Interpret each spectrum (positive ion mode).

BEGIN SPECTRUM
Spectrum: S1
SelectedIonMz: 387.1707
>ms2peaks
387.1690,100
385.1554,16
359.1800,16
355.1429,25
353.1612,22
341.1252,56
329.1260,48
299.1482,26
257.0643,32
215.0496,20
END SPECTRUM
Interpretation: Mass differences fit CH4O to 355.1429. Ion formula probably C24H23N2O3+. This scan alone may not settle the call. Eluted at 1.0 min.

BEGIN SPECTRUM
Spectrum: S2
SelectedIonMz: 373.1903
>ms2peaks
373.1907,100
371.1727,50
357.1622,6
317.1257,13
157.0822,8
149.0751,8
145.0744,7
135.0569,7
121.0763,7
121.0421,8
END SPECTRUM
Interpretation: No confident match or formula. Eluted at 0.9 min.

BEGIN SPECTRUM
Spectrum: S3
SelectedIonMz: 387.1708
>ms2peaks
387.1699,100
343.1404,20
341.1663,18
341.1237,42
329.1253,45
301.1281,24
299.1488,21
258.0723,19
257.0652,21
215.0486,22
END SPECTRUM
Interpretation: Ion formula probably C24H23N2O3+. This scan alone may not settle the call. Eluted at 0.9 min.

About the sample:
Species: Sarcophyton glaucum
Mass spectrometer: maXis
Preparation in this study: Dried coral extracted with dichloromethane-methanol (1:1); internal standard added; reverse-phase C18 LC, ESI positive, maXis QTOF.
This injection: genotype: clade D; latitude and longitude as deposited: 7.08 N, 134.26 E; method: C18 reverse phase, ESI positive, maXis; extract: dichloromethane-methanol (1:1); material: soft coral tissue, dried
Dataset: Sarcophyton coral samples from Palau
Keywords: coral
Accession: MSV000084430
